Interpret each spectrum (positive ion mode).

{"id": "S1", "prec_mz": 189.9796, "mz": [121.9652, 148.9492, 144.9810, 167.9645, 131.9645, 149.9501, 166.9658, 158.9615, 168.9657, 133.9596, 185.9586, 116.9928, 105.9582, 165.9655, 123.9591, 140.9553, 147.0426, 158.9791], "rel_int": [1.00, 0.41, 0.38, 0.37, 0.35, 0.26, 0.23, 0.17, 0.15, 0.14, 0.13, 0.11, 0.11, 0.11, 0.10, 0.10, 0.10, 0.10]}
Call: Reads as inorganic or metal-containing ion. (p = 0.80). RT = 14.7 min

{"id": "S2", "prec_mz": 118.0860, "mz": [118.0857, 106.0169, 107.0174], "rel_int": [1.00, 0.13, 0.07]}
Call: Ion formula C5H12NO2+; adduct and structure open. A better scan would help confirm this. RT = 2.4 min

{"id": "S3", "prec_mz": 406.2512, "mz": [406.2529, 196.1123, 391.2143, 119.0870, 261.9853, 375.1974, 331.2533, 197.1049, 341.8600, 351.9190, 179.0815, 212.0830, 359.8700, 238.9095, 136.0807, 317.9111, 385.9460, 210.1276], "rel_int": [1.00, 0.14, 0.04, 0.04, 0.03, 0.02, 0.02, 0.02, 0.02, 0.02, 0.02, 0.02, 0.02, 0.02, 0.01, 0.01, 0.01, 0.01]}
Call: [M+H]+ of C30H31N, probably diAMS, CC(C)(c1ccccc1)c1ccc(Nc2ccc(C(C)(C)c3ccccc3)cc2)cc1. RT = 10.7 min

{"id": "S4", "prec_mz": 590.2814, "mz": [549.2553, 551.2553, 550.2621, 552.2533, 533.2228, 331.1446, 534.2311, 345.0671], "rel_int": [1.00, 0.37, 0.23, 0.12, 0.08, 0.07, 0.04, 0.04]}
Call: Candidate ion formulas, none certain: C27H44NO13+ 0.20. RT = 13.5 min

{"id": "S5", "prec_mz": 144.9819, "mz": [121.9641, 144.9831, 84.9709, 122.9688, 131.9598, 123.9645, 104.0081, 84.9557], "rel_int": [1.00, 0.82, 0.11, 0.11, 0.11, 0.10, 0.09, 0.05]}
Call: Reads as inorganic or metal-containing ion. (p = 0.80). RT = 8.5 min

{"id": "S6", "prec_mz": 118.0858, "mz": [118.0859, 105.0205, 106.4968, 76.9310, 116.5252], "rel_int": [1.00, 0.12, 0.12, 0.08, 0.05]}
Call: Ion formula probably C5H12NO2+. A better scan would help confirm this. RT = 5.2 min

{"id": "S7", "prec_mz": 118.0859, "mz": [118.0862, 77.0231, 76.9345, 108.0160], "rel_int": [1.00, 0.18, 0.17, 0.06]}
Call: Ion formula probably C5H12NO2+. RT = 7.4 min

{"id": "S8", "prec_mz": 537.5356, "mz": [537.5359, 282.2795, 299.3039, 281.2970, 283.2835, 300.3083], "rel_int": [1.00, 0.58, 0.22, 0.15, 0.14, 0.05], "annotation": ["C34H69N2O2+ (precursor)", "C18H36NO+", "C18H39N2O+", "", "", ""]}
Call: [M+H]+ of C34H68N2O2; a weak lead is N-[2-(hexadecanoylamino)ethyl]hexadecanamide, CCCCCCCCCCCCCCCC(=O)NCCNC(=O)CCCCCCCCCCCCCCC or something close to it. (p = 0.68). RT = 13.3 min.
Ranked candidates for C34H68N2O2 [M+H]+: N-[2-(hexadecanoylamino)ethyl]hexadecanamide, CCCCCCCCCCCCCCCC(=O)NCCNC(=O)CCCCCCCCCCCCCCC: 0.68; none of these: 0.32

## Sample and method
Acquired on: maXis 4G
Run type: blank
Project: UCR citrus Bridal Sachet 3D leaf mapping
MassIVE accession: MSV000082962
